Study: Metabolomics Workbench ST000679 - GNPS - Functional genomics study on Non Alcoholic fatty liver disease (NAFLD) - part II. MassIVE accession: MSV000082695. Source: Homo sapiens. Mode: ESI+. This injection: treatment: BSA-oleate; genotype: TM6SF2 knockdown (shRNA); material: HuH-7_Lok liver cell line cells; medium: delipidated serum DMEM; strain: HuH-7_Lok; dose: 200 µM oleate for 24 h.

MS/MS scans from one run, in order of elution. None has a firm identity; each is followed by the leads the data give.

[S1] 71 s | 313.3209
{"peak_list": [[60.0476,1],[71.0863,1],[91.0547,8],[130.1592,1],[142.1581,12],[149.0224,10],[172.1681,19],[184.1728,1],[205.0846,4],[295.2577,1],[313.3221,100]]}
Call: Likely formula C19H40N2O ([M+H]+, ion C19H41N2O+).

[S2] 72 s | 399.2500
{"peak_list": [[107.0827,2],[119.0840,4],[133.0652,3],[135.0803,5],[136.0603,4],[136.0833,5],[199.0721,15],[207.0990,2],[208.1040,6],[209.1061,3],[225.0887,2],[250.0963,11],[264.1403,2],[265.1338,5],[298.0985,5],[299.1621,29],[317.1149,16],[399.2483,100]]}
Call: Likely Tri(butoxyethyl)phosphate, CCCCOCCOP(=O)(OCCOCCCC)OCCOCCCC (C18H39O7P, [M+H]+).

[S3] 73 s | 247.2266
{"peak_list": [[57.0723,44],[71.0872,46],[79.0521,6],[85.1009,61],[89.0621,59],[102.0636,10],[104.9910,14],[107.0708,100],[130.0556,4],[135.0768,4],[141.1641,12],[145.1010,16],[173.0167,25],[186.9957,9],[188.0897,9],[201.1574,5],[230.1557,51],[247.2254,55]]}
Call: Tentative composition C14H31O3+. A better scan would help confirm this.

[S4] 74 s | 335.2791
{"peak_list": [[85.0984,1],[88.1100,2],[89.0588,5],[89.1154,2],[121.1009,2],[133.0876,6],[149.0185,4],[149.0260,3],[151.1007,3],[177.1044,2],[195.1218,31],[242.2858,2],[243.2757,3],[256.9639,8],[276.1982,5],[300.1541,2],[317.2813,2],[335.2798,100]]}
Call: Tentative composition C18H39O5+.
Fragment ions: 121.1009 = C9H13+; 195.1218 = C8H19O5+ (loss of C10H20); 335.2798 = precursor
Chance of each structure for C18H38O5 [M+H]+: 2-[2-[2-(2-decoxyethoxy)ethoxy]ethoxy]ethanol, CCCCCCCCCCOCCOCCOCCOCCO 45%; not listed 55%

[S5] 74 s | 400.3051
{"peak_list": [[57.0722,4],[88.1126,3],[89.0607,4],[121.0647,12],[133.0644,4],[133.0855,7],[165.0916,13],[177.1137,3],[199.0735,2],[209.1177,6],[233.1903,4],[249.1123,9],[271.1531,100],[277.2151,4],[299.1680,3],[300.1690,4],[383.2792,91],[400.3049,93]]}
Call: [M+NH4]+ of C22H38O5; best candidate, uncertain: Triton X-45(n=4), CC(C)(C)CC(C)(C)c1ccc(OCCOCCOCCOCCO)cc1.
Fragment ions: 121.0647 = C8H9O+; 165.0916 = C10H13O2+; 209.1177 = C12H17O3+ (loss of C10H25NO2); 271.1531 = C14H23O5+ (loss of C8H19N); 383.2792 = C22H39O5+ (loss of NH3); 400.3049 = precursor
Chance of each structure for C22H38O5 [M+NH4]+: Triton X-45(n=4), CC(C)(C)CC(C)(C)c1ccc(OCCOCCOCCOCCO)cc1 69%; CCCCCC(C)(C)c1ccc(OCCOCCOCCOCCO)cc1 3%; not listed 28%

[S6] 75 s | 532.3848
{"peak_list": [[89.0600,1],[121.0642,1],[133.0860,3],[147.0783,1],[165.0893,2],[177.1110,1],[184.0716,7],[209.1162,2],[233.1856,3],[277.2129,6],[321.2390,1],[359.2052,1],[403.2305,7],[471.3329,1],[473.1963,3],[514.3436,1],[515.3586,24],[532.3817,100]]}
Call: Precursor loses NH3 to 515.3586. Low-mass fragments fit 133.0860 C6H13O3+. Formula: undetermined. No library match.

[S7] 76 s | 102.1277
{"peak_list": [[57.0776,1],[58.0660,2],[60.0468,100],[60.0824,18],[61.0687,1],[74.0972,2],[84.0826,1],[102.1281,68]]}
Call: Tentative composition C6H16N+.

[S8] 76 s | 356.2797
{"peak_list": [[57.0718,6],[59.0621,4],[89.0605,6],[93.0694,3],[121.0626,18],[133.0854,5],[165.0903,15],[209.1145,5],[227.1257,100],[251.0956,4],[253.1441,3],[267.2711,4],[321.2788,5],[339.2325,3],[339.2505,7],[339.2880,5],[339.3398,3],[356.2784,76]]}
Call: Ion formula C20H38NO4+; adduct and structure open. A better scan would help confirm this.

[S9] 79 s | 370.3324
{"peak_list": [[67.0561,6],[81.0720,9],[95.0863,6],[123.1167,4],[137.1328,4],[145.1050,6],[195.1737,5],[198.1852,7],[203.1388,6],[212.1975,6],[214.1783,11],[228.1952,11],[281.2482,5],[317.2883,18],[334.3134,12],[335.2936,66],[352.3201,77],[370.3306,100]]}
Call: Likely formula C22H43NO3 ([M+H]+, ion C22H44NO3+).
Fragment ions: 95.0863 = C7H11+; 123.1167 = C9H15+; 137.1328 = C10H17+; 195.1737 = C13H23O+ (loss of C9H21NO2); 198.1852 = C12H24NO+ (loss of C10H20O2); 228.1952 = C13H26NO2+ (loss of C9H18O); 281.2482 = C18H33O2+ (loss of C4H11NO); 335.2936 = C22H39O2+ (loss of H2O + NH3); 352.3201 = C22H42NO2+ (loss of H2O); 370.3306 = precursor

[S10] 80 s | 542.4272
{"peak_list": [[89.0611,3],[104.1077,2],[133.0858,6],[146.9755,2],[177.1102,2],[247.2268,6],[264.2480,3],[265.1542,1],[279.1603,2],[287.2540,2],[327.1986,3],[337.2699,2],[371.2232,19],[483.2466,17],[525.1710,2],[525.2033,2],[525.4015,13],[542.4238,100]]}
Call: Tentative composition C27H60NO9+. A better scan would help confirm this.

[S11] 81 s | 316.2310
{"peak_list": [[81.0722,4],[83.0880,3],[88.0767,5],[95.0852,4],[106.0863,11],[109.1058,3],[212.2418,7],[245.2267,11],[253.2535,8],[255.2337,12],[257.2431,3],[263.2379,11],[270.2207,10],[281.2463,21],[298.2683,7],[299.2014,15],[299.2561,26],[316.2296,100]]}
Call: Low-mass fragments fit 106.0863 C4H12NO2+, 95.0852 C7H11+. Formula: undetermined. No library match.

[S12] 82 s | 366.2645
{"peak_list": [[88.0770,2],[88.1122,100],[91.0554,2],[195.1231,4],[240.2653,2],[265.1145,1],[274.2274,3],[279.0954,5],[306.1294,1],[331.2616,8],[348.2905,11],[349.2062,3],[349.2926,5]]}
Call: Low-mass fragments fit 88.1122 C5H14N+. Formula candidates: C21H36NO4+, score 0.37. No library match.

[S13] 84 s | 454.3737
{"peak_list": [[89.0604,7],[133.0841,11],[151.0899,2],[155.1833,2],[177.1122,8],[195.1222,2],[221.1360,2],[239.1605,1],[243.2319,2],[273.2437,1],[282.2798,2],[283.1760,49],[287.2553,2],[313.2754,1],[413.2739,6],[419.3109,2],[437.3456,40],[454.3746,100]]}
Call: [M+NH4]+ of C23H48O7; a weak lead is CCCCCCCCCCCOCCOCCOCCOCCOCCOCCO or something close to it. Class: Organooxygen compounds.
Fragment ions: 89.0604 = C4H9O2+; 177.1122 = C8H17O4+; 243.2319 = C15H31O2+; 283.1760 = C12H27O7+ (loss of C11H25N); 437.3456 = C23H49O7+ (loss of NH3); 454.3746 = precursor
Chance of each structure for C23H48O7 [M+NH4]+: CCCCCCCCCCCOCCOCCOCCOCCOCCOCCO 39%; CCCCCCCCCC(C)OCCOCCOCCOCCOCCOCCO (in silico) 3%; not listed 58%

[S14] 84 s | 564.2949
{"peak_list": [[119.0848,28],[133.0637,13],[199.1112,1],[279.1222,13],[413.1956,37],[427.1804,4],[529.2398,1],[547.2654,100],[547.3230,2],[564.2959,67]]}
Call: Tentative composition C33H42NO7+.
Fragment ions: 119.0848 = C9H11+; 133.0637 = C9H9O+; 279.1222 = C15H19O5+; 413.1956 = C24H29O6+ (loss of C9H13NO); 547.2654 = C33H39O7+ (loss of NH3); 564.2959 = precursor

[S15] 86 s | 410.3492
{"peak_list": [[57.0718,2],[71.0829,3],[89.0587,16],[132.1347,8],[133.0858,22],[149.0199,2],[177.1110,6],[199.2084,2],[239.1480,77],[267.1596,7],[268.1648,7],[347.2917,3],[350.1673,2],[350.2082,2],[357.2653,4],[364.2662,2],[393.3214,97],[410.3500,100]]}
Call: [M+NH4]+ of C21H44O6; a weak lead is 2-[2-[2-[2-(2-undecoxyethoxy)ethoxy]ethoxy]ethoxy]ethanol, CCCCCCCCCCCOCCOCCOCCOCCOCCO or something close to it.
Fragment ions: 239.1480 = C10H23O6+ (loss of C11H25N); 393.3214 = C21H45O6+ (loss of NH3); 410.3500 = precursor
Chance of each structure for C21H44O6 [M+NH4]+: 2-[2-[2-[2-(2-undecoxyethoxy)ethoxy]ethoxy]ethoxy]ethanol, CCCCCCCCCCCOCCOCCOCCOCCOCCO 54%; CCCCCCCCCC(C)OCCOCCOCCOCCOCCO 6%; CCCCCCCC(C)CCOCCOCCOCCOCCOCCO 5%; CCCCCCCCC(C)COCCOCCOCCOCCOCCO 5%; not listed 30%

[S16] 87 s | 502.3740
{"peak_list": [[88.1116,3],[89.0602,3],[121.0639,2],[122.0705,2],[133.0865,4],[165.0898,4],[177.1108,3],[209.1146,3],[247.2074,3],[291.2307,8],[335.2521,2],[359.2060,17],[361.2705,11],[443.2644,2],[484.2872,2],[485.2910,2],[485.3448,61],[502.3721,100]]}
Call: [M+NH4]+ of C27H48O7; a weak lead is CCCCCCCCCc1ccc(OCCOCCOCCOCCOCCOCCO)cc1 or something close to it. A better scan would help confirm this.
Fragment ions: 359.2060 = C18H31O7+ (loss of C9H21N); 485.3448 = C27H49O7+ (loss of NH3); 502.3721 = precursor
Chance of each structure for C27H48O7 [M+NH4]+: CCCCCCCCCc1ccc(OCCOCCOCCOCCOCCOCCO)cc1 30%; CCCCCCC(C)(C)c1ccc(OCCOCCOCCOCCOCCOCCO)cc1 4%; CCC(C)CCC(CC)c1ccc(OCCOCCOCCOCCOCCOCCO)cc1 4%; CCCCCC(C)(CC)c1ccc(OCCOCCOCCOCCOCCOCCO)cc1 3%; not listed 59%

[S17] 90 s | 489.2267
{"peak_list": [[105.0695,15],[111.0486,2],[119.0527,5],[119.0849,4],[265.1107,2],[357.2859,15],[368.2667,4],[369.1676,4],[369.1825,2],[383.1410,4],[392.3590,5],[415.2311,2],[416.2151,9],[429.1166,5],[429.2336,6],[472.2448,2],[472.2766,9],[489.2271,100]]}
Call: Low-mass fragments fit 119.0849 C9H11+, 105.0695 C8H9+. Formula: undetermined. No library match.

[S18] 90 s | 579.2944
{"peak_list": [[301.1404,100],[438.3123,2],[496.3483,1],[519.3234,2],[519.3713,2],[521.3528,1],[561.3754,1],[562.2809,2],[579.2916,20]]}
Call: Tentative composition C32H44NaO8+.
Fragment ions: 301.1404 = C16H22NaO4+; 579.2916 = precursor

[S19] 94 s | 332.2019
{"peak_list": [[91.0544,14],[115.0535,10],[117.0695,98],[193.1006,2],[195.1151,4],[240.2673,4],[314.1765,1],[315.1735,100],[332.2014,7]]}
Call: Tentative composition C23H26NO+.
Fragment ions: 91.0544 = C7H7+; 115.0535 = C9H7+; 117.0695 = C9H9+; 315.1735 = C23H23O+ (loss of NH3); 332.2014 = precursor

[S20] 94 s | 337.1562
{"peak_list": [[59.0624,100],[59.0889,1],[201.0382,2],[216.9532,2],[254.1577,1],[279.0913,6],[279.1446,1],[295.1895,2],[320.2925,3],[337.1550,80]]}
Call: Tentative composition C23H22NaO+. Another ion of the same compound would help confirm this.

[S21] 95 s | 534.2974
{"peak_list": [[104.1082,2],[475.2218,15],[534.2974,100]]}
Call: Likely formula C24H50NO7P ([M+K]+, ion C24H50KNO7P+). Class: Glycerophospholipids.
Fragment ions: 475.2218 = C21H41KO7P+ (loss of C3H9N); 534.2974 = precursor

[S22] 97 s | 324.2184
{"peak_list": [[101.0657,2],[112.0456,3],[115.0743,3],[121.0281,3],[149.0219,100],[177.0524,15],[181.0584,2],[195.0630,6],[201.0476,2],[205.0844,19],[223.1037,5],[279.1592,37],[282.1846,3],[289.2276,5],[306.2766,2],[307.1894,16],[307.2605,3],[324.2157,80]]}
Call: Ion formula C18H30NO4+; adduct and structure open. A better scan would help confirm this.

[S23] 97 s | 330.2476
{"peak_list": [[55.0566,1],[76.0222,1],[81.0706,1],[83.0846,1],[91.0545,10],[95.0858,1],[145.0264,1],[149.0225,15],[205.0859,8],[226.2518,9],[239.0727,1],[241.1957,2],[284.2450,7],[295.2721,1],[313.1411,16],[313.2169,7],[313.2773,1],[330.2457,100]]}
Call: Likely formula C18H35NO2S ([M+H]+, ion C18H36NO2S+).

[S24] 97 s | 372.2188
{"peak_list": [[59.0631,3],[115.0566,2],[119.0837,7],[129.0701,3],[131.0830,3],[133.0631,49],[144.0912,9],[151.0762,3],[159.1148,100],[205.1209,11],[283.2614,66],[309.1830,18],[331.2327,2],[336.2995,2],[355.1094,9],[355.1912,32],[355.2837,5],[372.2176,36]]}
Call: Ion formula C22H30NO4+; adduct and structure open. Much of the strong signal is not assigned to this ion.

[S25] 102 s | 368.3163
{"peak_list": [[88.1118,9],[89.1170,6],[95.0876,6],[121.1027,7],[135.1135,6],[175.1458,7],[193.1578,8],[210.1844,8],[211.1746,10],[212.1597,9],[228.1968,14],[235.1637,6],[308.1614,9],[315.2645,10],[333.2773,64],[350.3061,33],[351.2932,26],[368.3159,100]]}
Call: Ion formula C22H42NO3+; adduct and structure open. A better scan would help confirm this.
Fragment ions: 88.1118 = C5H14N+; 193.1578 = C13H21O+ (loss of C9H21NO2); 210.1844 = C13H24NO+ (loss of C9H18O2); 228.1968 = C13H26NO2+ (loss of C9H16O); 333.2773 = C22H37O2+ (loss of H2O + NH3); 350.3061 = C22H40NO2+ (loss of H2O); 368.3159 = precursor
